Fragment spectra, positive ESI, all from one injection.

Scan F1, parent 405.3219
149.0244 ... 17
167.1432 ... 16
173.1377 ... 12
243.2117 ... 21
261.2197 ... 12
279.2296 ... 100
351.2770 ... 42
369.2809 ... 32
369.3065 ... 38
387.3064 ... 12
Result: Formula: undetermined. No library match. Retention 1479 s.

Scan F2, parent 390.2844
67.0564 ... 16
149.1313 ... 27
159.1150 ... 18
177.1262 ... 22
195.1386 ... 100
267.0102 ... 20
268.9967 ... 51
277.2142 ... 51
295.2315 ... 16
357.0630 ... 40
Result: The ion is C20H40NO6+. This ion alone may not settle the call. Much of the strong signal is not assigned to this ion. Retention 1480 s.

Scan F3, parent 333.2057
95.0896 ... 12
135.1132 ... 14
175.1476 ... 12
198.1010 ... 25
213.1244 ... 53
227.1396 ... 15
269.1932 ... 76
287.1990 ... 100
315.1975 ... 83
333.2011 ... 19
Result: Mass differences fit H2O to 315.1975. Formula: undetermined. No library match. Retention 1481 s.

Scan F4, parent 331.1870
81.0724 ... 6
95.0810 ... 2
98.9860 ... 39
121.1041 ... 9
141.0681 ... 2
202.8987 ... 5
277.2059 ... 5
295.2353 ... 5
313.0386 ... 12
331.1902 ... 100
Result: Tentative composition C18H28NaO4+. Retention 1482 s.

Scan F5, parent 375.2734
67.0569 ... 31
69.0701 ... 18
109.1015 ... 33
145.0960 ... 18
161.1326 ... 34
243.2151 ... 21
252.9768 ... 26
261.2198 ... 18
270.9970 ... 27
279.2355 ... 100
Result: Tentative composition C20H39O6+. Much of the strong signal is not assigned to this ion. Retention 1486 s.

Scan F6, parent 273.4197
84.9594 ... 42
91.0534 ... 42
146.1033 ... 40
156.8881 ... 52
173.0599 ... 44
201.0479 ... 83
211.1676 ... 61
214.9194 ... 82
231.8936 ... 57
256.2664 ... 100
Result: Formula: undetermined. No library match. Retention 1490 s.

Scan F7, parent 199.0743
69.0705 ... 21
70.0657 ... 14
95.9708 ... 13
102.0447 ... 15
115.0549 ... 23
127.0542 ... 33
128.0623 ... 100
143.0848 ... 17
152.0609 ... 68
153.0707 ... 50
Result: Mass differences fit CH2O2 to 153.0707. By mass alone: 127.0542 C10H7+, 115.0549 C9H7+, 70.0657 C4H8N+, 69.0705 C5H9+. Formula: undetermined. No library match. Retention 1491 s.

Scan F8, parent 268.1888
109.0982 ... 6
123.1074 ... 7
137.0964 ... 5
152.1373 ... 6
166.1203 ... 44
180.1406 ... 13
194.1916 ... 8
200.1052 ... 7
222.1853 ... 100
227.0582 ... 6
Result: Ion C15H26NO3+, likely [M+H]+ of C15H25NO3; structure open. A better scan would help confirm this. Retention 1491 s.
Candidates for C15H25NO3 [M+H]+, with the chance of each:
O=C(O)C1CCC2CCCCC2N1CC1CCOC1 (0.07)
CC1(C)CC2CC(C)(CN2C(=O)CCCC(=O)O)C1 (0.03)
other (0.90)
Peak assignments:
137.0964: C9H13O+
194.1916: C13H24N+ (loss of C2H2O3)
222.1853: C14H24NO+ (loss of CH2O2)

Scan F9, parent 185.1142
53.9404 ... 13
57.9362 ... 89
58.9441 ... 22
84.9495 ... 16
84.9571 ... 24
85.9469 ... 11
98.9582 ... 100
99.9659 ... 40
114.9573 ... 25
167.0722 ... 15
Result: Reads as inorganic or metal-containing ion. Retention 1496 s.

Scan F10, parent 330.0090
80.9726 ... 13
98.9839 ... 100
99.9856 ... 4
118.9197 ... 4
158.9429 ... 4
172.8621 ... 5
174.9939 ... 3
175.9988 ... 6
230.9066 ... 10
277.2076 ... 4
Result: Reads as inorganic or metal-containing ion. Retention 1497 s.

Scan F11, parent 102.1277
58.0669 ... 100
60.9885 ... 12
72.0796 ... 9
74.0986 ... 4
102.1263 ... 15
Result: Tentative composition C6H16N+. This spectrum alone may not be enough to confirm it. Much of the strong signal is not assigned to this ion. Retention 1498 s.

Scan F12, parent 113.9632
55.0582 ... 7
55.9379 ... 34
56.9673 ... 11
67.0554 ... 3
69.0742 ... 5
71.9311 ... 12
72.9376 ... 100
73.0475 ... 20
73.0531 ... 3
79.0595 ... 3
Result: Reads as inorganic or metal-containing ion. Retention 1498 s.

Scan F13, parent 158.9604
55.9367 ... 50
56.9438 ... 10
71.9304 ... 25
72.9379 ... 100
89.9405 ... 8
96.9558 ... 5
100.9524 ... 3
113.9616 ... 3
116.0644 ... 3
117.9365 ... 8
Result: Reads as inorganic or metal-containing ion. Retention 1498 s.

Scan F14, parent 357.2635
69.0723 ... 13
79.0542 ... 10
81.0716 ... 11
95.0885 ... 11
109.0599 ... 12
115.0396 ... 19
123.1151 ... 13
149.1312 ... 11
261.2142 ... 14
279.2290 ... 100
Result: Tentative composition C20H37O5+. Much of the strong signal is not assigned to this ion. Retention 1498 s.

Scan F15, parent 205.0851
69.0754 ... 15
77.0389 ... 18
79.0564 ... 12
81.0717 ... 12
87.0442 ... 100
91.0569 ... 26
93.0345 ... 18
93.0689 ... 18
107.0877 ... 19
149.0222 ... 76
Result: Mass differences fit C4H8 to 149.0222. By mass alone: 93.0345 C6H5O+, 87.0442 C4H7O2+, 77.0389 C6H5+. Formula: undetermined. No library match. Retention 1499 s.

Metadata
Source given for the study: vinegar
Acquired on: Agilent 5977B,  TripleTOF5600
Material: commercial vinegar
Study: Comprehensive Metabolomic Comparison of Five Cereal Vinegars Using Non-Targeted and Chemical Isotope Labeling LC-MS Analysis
Keywords: GC-MS, LC-MS
